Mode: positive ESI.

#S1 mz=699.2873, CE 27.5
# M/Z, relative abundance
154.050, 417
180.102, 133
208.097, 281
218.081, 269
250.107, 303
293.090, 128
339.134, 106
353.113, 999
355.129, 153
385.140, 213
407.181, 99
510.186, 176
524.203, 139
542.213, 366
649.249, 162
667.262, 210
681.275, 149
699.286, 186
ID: Neutral losses: CH4O to 667.262. By mass alone: 154.050 C7H8NO3+. Candidate ion formulas, none certain: C34H43N4O12+, score 0.27.

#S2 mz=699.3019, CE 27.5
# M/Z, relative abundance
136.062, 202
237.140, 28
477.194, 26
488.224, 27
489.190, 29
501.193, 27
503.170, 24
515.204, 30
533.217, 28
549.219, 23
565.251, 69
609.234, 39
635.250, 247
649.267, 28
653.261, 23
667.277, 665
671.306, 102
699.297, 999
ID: Neutral losses: CH4O to 667.277. By mass alone: 136.062 C5H6N5+. Often a marker: 136.062 (protonated adenine); isomers are possible. Candidate ion formulas, none certain: C30H47N6O11S+, score 0.09.

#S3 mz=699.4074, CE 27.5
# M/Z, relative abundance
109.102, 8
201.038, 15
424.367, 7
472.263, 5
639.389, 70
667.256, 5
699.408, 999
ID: Neutral losses: C2H4O2 to 639.389. Peaks explained: 201.038 C6H10NaO6+, 109.102 C8H13+. Likely formula C38H60O10 ([M+Na]+, ion C38H60NaO10+).
Chance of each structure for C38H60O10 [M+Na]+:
  46% CC(=O)OC(C)(C)C1OC23OC1(C)CC(C)C2C1(C)CCC24CC25CCC(OC2OCC(O)C(O)C2O)C(C)(C)C5CCC4C1(C)C3O
  54% other

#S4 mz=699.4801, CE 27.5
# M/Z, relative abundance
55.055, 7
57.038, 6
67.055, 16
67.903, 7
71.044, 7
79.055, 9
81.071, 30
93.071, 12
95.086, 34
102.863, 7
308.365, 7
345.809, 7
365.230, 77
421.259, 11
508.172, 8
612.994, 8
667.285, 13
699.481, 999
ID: Main product ions: 365.230 C19H34NaO5+, 95.086 C7H11+. Tentative composition C40H68NaO8+.

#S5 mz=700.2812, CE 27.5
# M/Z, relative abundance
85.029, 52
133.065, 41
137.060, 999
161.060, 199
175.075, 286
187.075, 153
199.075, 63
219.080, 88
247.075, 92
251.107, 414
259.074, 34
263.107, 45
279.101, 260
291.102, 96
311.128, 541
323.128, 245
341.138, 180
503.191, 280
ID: Assigned ions: 311.128 C19H19O4+, 251.107 C17H15O2+, 137.060 C8H9O2+. Tentatively COc1cc(C2Oc3c(OC)cc(C=CCOC4OC(CO)C(O)C(O)C4O)cc3C2CO)ccc1OC1OC(CO)C(O)C(O)C1O or a related isomer (C32H42O16, [M+NH4]+). Class: 2-arylbenzofuran flavonoids.

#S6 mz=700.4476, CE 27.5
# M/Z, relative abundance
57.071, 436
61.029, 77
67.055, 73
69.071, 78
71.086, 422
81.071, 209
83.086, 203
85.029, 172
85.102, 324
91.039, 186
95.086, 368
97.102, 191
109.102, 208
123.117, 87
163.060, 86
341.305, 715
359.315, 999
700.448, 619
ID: Main product ions: 359.315 C21H43O4+, 341.305 C21H41O3+, 57.071 C4H9+. Tentative composition C33H66NO14+.

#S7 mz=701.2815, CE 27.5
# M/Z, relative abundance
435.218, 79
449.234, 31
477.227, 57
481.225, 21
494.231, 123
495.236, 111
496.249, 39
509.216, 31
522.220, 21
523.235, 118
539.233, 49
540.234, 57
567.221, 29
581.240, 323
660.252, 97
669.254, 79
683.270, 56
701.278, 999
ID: Candidate ion formulas, none certain: C37H41N4O10+, score 0.21.

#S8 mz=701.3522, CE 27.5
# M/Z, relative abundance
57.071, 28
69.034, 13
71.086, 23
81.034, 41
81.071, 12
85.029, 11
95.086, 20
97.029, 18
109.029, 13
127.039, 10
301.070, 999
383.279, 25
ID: Peaks explained: 301.070 C16H13O6+, 81.034 C5H5O+. Tentative composition C38H53O12+.

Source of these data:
Species named by the depositors: Astragalus membranaceus
Acquired on: Q Exactive
Dataset: Reference metabolome of Astragalus membranaceus, several tissues, redundant spectra removed
